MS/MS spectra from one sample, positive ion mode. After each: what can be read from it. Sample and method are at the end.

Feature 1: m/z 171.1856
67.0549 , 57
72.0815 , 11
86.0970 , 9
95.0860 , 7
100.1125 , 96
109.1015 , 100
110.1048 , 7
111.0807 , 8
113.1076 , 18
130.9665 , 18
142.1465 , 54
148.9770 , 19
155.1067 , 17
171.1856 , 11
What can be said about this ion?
C10H23N2+; most likely C10H22N2 as [M+H]+. No structure assigned. Elutes at 3.0 min.
Assigned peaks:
- 67.0549: C5H7+
- 72.0815: C4H10N+
- 86.0970: C5H12N+
- 100.1125: C6H14N+
- 113.1076: C6H13N2+
- 171.1856: C10H23N2+ precursor

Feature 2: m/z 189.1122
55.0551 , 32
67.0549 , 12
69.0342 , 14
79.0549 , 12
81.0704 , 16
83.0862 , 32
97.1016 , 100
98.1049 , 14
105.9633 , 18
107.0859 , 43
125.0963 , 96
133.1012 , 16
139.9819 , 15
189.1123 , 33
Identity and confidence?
C9H17O4+; most likely C9H16O4 as [M+H]+. No structure assigned. Elutes at 3.1 min.
Structure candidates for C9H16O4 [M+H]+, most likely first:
- Azelaic acid, O=C(O)CCCCCCCC(=O)O (0.47)
- 3-ethylheptanedioic acid, CCC(CCCC(=O)O)CC(=O)O (0.03)
- 3,4-dimethylheptanedioic acid, CC(CCC(=O)O)C(C)CC(=O)O (0.03)
- other (0.47)
Assigned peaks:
- 55.0551: C4H7+
- 67.0549: C5H7+
- 69.0342: C4H5O+
- 79.0549: C6H7+
- 81.0704: C6H9+
- 83.0862: C6H11+
- 97.1016: C7H13+
- 107.0859: C8H11+
- 125.0963: C8H13O+
- 189.1123: C9H17O4+ precursor

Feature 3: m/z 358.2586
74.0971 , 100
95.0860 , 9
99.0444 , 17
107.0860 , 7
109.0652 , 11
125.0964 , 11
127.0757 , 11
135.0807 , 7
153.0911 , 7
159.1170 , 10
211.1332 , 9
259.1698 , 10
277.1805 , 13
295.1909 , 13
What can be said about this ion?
Ion formula probably C19H36NO5+. Elutes at 3.1 min.
Assigned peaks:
- 95.0860: C7H11+
- 99.0444: C5H7O2+
- 107.0860: C8H11+
- 109.0652: C7H9O+
- 125.0964: C8H13O+
- 127.0757: C7H11O2+
- 135.0807: C9H11O+
- 153.0911: C9H13O2+
- 159.1170: C12H15+
- 211.1332: C12H19O3+
- 259.1698: C17H23O2+
- 277.1805: C17H25O3+
- 295.1909: C17H27O4+

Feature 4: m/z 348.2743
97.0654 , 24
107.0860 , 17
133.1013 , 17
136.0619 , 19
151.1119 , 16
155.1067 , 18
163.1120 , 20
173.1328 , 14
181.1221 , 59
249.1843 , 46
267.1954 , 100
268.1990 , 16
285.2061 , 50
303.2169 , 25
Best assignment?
C18H38NO5+; most likely C18H34O5 as [M+NH4]+. No structure assigned. Elutes at 3.1 min.
Assigned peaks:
- 97.0654: C6H9O+
- 107.0860: C8H11+
- 133.1013: C10H13+
- 151.1119: C10H15O+
- 155.1067: C9H15O2+
- 163.1120: C11H15O+
- 173.1328: C13H17+
- 181.1221: C11H17O2+
- 249.1843: C16H25O2+
- 267.1954: C16H27O3+
- 285.2061: C16H29O4+
- 303.2169: C16H31O5+

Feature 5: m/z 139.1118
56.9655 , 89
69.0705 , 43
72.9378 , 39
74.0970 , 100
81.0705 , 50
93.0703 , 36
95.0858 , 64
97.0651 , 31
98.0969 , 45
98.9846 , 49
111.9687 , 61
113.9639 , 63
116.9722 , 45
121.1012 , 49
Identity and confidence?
Neutral losses: H2O to 121.1012, C3H6 to 97.0651, C2H6O to 93.0703. Small ions: 121.1012 C9H13+, 98.0969 C6H12N+, 97.0651 C6H9O+, 95.0858 C7H11+, 93.0703 C7H9+. Elutes at 3.1 min.

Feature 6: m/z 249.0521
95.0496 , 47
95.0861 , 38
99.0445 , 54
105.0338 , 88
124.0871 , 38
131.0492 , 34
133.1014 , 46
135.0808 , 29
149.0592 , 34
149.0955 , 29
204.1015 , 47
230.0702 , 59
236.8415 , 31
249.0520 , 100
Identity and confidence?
Ion formula probably C14H10NaO3+. A better scan would help confirm this. Elutes at 3.2 min.

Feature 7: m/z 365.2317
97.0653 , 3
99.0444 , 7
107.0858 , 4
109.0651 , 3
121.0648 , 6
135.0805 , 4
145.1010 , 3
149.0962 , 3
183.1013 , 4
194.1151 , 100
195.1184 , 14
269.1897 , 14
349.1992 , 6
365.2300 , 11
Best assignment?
C21H33O5+; most likely C21H32O5 as [M+H]+. No structure assigned. Class: Steroids and steroid derivatives. A better scan would help confirm this. Elutes at 3.3 min.
Structure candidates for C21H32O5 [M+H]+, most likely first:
- 20alpha-Dihydrocortisol, CC12CCC(=O)C=C1CCC1C2C(O)CC2(C)C1CCC2(O)C(O)CO (0.37)
- CC12C(=CC(=O)CC1O)CCC1C2CCC2(C)C1CCC2(O)C(O)CO (0.06)
- other (0.57)
Assigned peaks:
- 99.0444: C5H7O2+
- 107.0858: C8H11+
- 121.0648: C8H9O+
- 269.1897: C19H25O+
- 365.2300: C21H33O5+ precursor

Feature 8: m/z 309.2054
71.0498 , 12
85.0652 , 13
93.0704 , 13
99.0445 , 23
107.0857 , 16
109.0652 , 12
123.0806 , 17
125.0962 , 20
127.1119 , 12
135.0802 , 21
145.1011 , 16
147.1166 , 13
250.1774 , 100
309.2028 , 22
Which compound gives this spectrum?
Ion formula C18H29O4+; adduct and structure open. Elutes at 3.3 min.
Assigned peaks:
- 71.0498: C4H7O+
- 85.0652: C5H9O+
- 93.0704: C7H9+
- 99.0445: C5H7O2+
- 107.0857: C8H11+
- 109.0652: C7H9O+
- 123.0806: C8H11O+
- 125.0962: C8H13O+
- 127.1119: C8H15O+
- 135.0802: C9H11O+
- 145.1011: C11H13+
- 147.1166: C11H15+
- 309.2028: C18H29O4+ precursor

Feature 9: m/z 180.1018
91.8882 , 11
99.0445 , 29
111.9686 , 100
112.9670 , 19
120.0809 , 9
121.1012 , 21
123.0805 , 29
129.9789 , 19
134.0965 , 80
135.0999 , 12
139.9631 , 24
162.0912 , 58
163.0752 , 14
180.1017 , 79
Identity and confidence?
C10H14NO2+; most likely C10H13NO2 as [M+H]+. No structure assigned. Elutes at 3.3 min.
Assigned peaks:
- 99.0445: C5H7O2+
- 120.0809: C8H10N+
- 121.1012: C9H13+
- 123.0805: C8H11O+
- 134.0965: C9H12N+
- 162.0912: C10H12NO+
- 163.0752: C10H11O2+
- 180.1017: C10H14NO2+ precursor

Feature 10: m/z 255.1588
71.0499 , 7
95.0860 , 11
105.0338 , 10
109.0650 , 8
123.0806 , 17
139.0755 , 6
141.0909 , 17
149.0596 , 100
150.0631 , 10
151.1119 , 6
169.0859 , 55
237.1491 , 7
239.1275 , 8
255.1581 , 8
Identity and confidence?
C14H23O4+; most likely C14H22O4 as [M+H]+. No structure assigned. Elutes at 3.3 min.
Assigned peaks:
- 71.0499: C4H7O+
- 95.0860: C7H11+
- 105.0338: C7H5O+
- 109.0650: C7H9O+
- 123.0806: C8H11O+
- 139.0755: C8H11O2+
- 141.0909: C8H13O2+
- 151.1119: C10H15O+
- 169.0859: C9H13O3+
- 237.1491: C14H21O3+
- 239.1275: C13H19O4+
- 255.1581: C14H23O4+ precursor

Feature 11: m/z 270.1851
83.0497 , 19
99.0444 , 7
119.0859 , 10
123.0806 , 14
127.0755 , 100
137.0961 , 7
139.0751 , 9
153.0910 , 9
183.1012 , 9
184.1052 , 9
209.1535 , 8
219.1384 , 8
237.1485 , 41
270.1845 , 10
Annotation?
Small ions: 137.0961 C9H13O+, 123.0806 C8H11O+, 119.0859 C9H11+, 83.0497 C5H7O+. Elutes at 3.4 min.

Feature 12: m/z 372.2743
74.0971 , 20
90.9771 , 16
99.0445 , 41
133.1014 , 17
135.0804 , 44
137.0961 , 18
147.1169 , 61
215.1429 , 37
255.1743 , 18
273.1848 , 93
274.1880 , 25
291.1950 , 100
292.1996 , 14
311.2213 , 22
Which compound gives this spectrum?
Ion formula probably C20H38NO5+. Elutes at 3.4 min.
Assigned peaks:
- 99.0445: C5H7O2+
- 133.1014: C10H13+
- 135.0804: C9H11O+
- 137.0961: C9H13O+
- 147.1169: C11H15+
- 255.1743: C18H23O+
- 273.1848: C18H25O2+
- 291.1950: C18H27O3+
- 311.2213: C18H31O4+

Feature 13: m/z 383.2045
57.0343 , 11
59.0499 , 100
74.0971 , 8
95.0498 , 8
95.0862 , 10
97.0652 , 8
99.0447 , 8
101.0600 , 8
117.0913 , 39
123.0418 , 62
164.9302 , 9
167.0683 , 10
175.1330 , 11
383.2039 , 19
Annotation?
Small ions: 117.0913 C6H13O2+, 101.0600 C5H9O2+, 97.0652 C6H9O+. Elutes at 3.4 min.

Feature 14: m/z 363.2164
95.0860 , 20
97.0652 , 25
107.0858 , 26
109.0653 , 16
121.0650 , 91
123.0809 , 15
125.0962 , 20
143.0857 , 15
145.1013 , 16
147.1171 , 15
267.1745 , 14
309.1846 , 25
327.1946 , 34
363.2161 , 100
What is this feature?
Likely Hydrocortisone, CC12CCC(=O)C=C1CCC1C2C(O)CC2(C)C1CCC2(O)C(=O)CO or a close isomer (C21H30O5, [M+H]+). Elutes at 3.5 min.
Structure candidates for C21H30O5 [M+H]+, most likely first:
- Hydrocortisone, CC12CCC(=O)C=C1CCC1C2C(O)CC2(C)C1CCC2(O)C(=O)CO (0.25)
- 18-hydroxycorticosterone, CC12CCC(=O)C=C1CCC1C2C(O)CC2(CO)C(C(=O)CO)CCC12 (0.10)
- CC12CCC(=O)C=C1CCC1C2C(O)(O)CC2(C)C(C(=O)CO)CCC12 (0.04)
- CC12CCC(=O)C=C1CCC1C3CCC(O)(C(=O)CO)C3(C)CCC12O (0.04)
- other (0.57)
Assigned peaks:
- 95.0860: C7H11+
- 97.0652: C6H9O+
- 107.0858: C8H11+
- 109.0653: C7H9O+
- 121.0650: C8H9O+
- 123.0809: C8H11O+
- 125.0962: C8H13O+
- 143.0857: C11H11+
- 145.1013: C11H13+
- 147.1171: C11H15+
- 267.1745: C19H23O+
- 309.1846: C21H25O2+
- 363.2161: C21H31O5+ precursor

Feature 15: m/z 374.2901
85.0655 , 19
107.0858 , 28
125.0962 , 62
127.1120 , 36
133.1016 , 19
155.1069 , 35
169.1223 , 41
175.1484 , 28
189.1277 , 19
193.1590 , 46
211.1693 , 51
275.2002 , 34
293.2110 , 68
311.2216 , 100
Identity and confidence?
C20H40NO5+; most likely C20H36O5 as [M+NH4]+. No structure assigned. A better scan would help confirm this. Elutes at 3.6 min.
Assigned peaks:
- 85.0655: C5H9O+
- 107.0858: C8H11+
- 125.0962: C8H13O+
- 127.1120: C8H15O+
- 133.1016: C10H13+
- 155.1069: C9H15O2+
- 169.1223: C10H17O2+
- 175.1484: C13H19+
- 189.1277: C13H17O+
- 193.1590: C13H21O+
- 211.1693: C13H23O2+
- 275.2002: C18H27O2+
- 293.2110: C18H29O3+
- 311.2216: C18H31O4+

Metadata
Organism or sample type: Homo sapiens
Mass spectrometer: Q Exactive
Study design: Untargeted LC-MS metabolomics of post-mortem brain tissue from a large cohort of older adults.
Sample: material: brain tissue
Data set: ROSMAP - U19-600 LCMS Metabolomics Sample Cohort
Keywords: brain
